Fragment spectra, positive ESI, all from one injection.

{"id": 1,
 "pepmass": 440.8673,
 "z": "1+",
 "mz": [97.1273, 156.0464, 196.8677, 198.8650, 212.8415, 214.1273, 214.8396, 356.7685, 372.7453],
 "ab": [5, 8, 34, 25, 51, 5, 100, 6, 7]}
Likely inorganic or metal-containing ion. Elutes at 94 s.

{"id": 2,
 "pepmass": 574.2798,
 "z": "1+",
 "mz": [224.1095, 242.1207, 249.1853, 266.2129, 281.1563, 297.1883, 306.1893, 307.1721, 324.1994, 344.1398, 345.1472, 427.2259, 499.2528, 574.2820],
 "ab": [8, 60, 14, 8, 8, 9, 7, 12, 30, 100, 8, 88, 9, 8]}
Unassigned. Elutes at 660 s.

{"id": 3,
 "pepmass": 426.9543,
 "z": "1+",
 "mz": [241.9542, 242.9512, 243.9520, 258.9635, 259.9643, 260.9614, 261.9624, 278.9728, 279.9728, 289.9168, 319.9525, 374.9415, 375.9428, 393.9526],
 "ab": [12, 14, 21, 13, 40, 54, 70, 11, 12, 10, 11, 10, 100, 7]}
Likely inorganic or metal-containing ion. Elutes at 86 s.

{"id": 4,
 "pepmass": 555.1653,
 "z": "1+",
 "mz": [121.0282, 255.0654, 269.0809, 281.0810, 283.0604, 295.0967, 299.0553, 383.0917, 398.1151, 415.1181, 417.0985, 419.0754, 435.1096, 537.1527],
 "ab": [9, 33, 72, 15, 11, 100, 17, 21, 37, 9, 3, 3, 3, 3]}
Not annotated. Elutes at 655 s.

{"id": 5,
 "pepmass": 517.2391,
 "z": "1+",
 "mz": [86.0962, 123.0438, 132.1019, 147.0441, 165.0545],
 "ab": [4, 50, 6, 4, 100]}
Ranked ion formulas (unconfirmed): C23H37N2O11+ (score 0.51, explains 80%). Under C23H37N2O11+: main product ions: 165.0545 C9H9O3+, 147.0441 C9H7O2+, 132.1019 C6H14NO2+, 123.0438 C7H7O2+. Elutes at 165 s.

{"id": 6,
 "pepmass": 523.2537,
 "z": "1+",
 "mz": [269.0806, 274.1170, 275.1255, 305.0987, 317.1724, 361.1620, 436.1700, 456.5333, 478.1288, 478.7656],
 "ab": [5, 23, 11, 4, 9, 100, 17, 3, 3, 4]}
Tentative composition C27H39O10+. Another ion of the same compound would help confirm this. Elutes at 624 s.

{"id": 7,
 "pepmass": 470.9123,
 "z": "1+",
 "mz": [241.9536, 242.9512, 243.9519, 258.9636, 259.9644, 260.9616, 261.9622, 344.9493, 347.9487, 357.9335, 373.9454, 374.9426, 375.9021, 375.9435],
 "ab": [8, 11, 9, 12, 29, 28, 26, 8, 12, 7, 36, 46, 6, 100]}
Likely inorganic or metal-containing ion. Elutes at 86 s.

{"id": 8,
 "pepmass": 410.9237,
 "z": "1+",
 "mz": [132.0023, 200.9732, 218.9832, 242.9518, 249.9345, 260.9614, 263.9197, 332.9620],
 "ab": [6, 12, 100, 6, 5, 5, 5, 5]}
Likely inorganic or metal-containing ion. Elutes at 92 s.

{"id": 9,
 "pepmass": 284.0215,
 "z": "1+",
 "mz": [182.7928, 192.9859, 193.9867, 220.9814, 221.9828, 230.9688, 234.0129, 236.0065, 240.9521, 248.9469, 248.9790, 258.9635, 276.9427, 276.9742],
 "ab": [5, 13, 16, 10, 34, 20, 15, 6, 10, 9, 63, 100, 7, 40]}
Likely inorganic or metal-containing ion. Elutes at 81 s.

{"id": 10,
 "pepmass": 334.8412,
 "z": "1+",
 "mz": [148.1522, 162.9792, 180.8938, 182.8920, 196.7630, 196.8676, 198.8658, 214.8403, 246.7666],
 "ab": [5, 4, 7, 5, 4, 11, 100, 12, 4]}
Likely inorganic or metal-containing ion. Elutes at 95 s.

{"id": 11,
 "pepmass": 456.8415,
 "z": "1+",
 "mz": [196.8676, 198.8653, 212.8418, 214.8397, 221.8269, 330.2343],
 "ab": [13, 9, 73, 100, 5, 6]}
Likely inorganic or metal-containing ion. Elutes at 94 s.

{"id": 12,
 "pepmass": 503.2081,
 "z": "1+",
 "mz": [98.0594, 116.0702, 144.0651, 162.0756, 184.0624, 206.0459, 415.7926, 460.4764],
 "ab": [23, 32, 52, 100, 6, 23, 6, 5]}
Fragments with one fitting formula: 162.0756 C6H12NO4+, 144.0651 C6H10NO3+, 116.0702 C5H10NO2+, 98.0594 C5H8NO+. Elutes at 106 s.

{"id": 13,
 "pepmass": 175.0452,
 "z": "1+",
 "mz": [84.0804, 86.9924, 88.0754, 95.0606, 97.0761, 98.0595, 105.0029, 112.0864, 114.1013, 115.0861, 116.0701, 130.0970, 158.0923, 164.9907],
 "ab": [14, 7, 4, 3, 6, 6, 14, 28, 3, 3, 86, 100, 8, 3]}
Fragments with one fitting formula: 98.0595 C5H8NO+. Elutes at 91 s.

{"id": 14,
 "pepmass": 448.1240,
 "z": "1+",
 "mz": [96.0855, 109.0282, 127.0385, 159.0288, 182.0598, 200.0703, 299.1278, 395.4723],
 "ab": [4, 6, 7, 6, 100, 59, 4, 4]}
Fragments with one fitting formula: 127.0385 C6H7O3+, 109.0282 C6H5O2+. Elutes at 632 s.

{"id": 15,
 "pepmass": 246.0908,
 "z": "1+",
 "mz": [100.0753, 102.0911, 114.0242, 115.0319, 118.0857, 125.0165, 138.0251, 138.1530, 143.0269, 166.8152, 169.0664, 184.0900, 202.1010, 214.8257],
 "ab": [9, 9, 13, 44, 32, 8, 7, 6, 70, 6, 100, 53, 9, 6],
 "ann": ["C5H10NO+", "C5H12NO+", "", "C4H7N2S+", "C5H12NO2+", "C5H5N2S+", "", "", "C5H7N2OS+", "", "C7H11N3S+•", "C8H14N3S+ (loss of CH2O3)", "C8H16N3OS+ (loss of CO2)", ""]}
Tentatively C[N+](C)(C)C(C(=O)[O-])C(O)c1c[nH]c(=S)[nH]1 or a related isomer (C9H15N3O3S, [M+H]+). Likely class: Carboxylic acids and derivatives. Elutes at 669 s.
Structure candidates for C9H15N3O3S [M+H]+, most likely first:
  C[N+](C)(C)C(C(=O)[O-])C(O)c1c[nH]c(=S)[nH]1, p=0.33
  not listed, p=0.67

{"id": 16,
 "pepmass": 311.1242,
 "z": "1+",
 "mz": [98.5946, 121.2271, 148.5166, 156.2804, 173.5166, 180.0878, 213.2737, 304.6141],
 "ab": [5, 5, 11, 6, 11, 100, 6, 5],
 "ann": ["", "", "", "", "", "C9H12N2O2+•", "", ""]}
[M+H]+ of C14H18N2O6, probably Glutamyltyrosine, NC(CCC(=O)NC(Cc1ccc(O)cc1)C(=O)O)C(=O)O. Likely class: Carboxylic acids and derivatives. A better scan would help confirm this. Elutes at 227 s.
Structure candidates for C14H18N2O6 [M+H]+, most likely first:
  Glutamyltyrosine, NC(CCC(=O)NC(Cc1ccc(O)cc1)C(=O)O)C(=O)O, p=0.83
  not listed, p=0.17

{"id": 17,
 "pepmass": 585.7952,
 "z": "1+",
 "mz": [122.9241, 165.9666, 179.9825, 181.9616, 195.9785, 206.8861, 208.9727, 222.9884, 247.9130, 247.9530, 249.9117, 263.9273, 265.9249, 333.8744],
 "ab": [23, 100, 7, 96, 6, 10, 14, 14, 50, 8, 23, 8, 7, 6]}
Likely inorganic or metal-containing ion. Elutes at 101 s.

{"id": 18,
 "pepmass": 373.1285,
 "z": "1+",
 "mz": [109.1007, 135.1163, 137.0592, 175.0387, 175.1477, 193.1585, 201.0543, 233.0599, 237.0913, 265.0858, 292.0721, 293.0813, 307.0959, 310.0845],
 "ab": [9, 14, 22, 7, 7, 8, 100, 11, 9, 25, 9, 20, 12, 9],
 "ann": ["C8H13+", "C10H15+", "C8H9O2+", "C10H7O3+", "", "", "C12H9O3+", "", "", "C17H13O3+", "", "", "C19H15O4+ (loss of CH6O3)", ""]}
C20H21O7+; most likely C20H20O7 as [M+H]+. No structure assigned. Elutes at 581 s.

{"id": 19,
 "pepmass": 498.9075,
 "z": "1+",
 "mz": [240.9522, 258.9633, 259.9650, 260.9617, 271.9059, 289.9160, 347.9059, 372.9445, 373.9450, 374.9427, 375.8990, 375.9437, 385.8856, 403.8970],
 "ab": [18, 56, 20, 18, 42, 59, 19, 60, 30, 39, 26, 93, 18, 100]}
Likely inorganic or metal-containing ion. Elutes at 91 s.

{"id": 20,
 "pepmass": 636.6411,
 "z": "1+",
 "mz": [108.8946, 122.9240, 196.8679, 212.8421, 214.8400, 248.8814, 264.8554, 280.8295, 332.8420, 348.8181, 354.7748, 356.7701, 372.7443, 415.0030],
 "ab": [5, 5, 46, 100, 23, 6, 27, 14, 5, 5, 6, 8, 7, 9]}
Likely inorganic or metal-containing ion. Elutes at 97 s.

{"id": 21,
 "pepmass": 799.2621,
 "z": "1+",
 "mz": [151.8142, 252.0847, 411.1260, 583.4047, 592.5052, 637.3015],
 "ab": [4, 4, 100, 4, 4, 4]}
C34H48NaO20+; most likely C17H24O10 as [2M+Na]+. No structure assigned. Another ion of the same compound would help confirm this. Elutes at 423 s.

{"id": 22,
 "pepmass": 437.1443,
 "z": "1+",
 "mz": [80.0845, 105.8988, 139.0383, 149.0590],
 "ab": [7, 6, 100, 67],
 "ann": ["", "", "C7H7O3+", "C9H9O2+"]}
[M+H]+ of C21H24O10; probably OCC1OC(Oc2cc(O)c3c(c2)OC(c2ccc(O)cc2)C(O)C3)C(O)C(O)C1O or a near isomer. Likely class: Flavonoids. Elutes at 479 s.
Structure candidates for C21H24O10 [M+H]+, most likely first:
  OCC1OC(Oc2cc(O)c3c(c2)OC(c2ccc(O)cc2)C(O)C3)C(O)C(O)C1O, p=0.37
  OCC1OC(Oc2cc(O)cc3c2CC(O)C(c2ccc(O)cc2)O3)C(O)C(O)C1O, p=0.04
  OCC1OC(Oc2cc(O)cc3c2CCC(c2ccc(O)c(O)c2)O3)C(O)C(O)C1O, p=0.04
  not listed, p=0.55

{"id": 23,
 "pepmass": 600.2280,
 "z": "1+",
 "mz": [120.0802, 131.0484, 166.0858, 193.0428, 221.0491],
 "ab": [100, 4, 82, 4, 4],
 "ann": ["C8H10N+", "C9H7O+", "C9H12NO2+", "", ""]}
Tentative composition C27H38NO14+. A better scan would help confirm this. Elutes at 212 s.

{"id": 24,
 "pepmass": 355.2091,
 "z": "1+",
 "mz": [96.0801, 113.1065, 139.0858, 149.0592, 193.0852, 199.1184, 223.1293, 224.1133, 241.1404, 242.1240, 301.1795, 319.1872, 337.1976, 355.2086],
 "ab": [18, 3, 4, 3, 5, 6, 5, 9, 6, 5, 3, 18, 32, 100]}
Precursor loses H2O to 337.1976, 2 H2O to 319.1872. Ranked ion formulas (unconfirmed): C15H27N6O4+ (score 0.88, explains 87%). If right, neutral C15H26N6O4, [M+H]+. Under C15H27N6O4+: peaks explained: 337.1976 C15H25N6O3+, 319.1872 C15H23N6O2+, 242.1240 C9H16N5O3+, 241.1404 C9H17N6O2+, 224.1133 C9H14N5O2+, 223.1293 C9H15N6O+, 199.1184 C8H15N4O2+, 193.0852 C11H13O3+, 149.0592 C9H9O2+, 139.0858 C7H11N2O+, 113.1065 C6H13N2+, 96.0801 C6H10N+. Elutes at 534 s.

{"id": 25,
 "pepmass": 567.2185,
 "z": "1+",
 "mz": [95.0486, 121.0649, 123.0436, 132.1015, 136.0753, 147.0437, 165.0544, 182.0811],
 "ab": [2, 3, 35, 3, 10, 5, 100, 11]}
Ranked ion formulas (unconfirmed): C26H35N2O12+ (score 0.64, explains 89%). Under C26H35N2O12+: main product ions: 182.0811 C9H12NO3+, 165.0544 C9H9O3+, 147.0437 C9H7O2+, 136.0753 C8H10NO+, 123.0436 C7H7O2+. Elutes at 113 s.

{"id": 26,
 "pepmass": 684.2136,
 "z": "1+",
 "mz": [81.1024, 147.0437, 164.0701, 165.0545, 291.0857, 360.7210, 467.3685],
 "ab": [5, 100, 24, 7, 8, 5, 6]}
Ranked ion formulas (unconfirmed): C30H38NO17+ (score 0.87, explains 74%). Under C30H38NO17+: assigned ions: 291.0857 C15H15O6+, 165.0545 C9H9O3+, 164.0701 C9H10NO2+, 147.0437 C9H7O2+. Elutes at 405 s.

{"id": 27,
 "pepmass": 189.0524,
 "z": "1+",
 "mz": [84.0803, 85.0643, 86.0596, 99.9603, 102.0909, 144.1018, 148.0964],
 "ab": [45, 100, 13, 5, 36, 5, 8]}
Fragments with one fitting formula: 86.0596 C4H8NO+, 85.0643 C5H9O+, 84.0803 C5H10N+. Possible markers: 84.0803 (lysine or pipecolate immonium). Elutes at 170 s.

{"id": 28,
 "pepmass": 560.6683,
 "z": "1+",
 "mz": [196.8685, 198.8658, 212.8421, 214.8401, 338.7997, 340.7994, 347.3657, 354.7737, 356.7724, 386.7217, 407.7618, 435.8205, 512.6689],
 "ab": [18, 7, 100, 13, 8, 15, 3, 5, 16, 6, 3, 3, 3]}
Likely inorganic or metal-containing ion. Elutes at 96 s.

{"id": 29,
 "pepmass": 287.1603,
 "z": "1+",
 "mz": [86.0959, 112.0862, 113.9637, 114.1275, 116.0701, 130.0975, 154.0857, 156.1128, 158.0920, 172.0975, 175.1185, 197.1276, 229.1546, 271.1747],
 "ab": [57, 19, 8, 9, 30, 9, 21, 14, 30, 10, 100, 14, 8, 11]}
Fragments with one fitting formula: 156.1128 C7H14N3O+, 154.0857 C8H12NO2+, 130.0975 C5H12N3O+, 116.0701 C5H10NO2+, 114.1275 C7H16N+, 112.0862 C5H10N3+, 86.0959 C5H12N+. Possible markers: 86.0959 (leucine or isoleucine immonium). Elutes at 163 s.

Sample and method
Organism: Sorghum bicolor
MS platform: Orbitrap Fusion
Material: root
Method: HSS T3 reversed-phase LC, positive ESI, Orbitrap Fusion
Strain: accession PI56
Data set: Sorghum Root Metabolomics
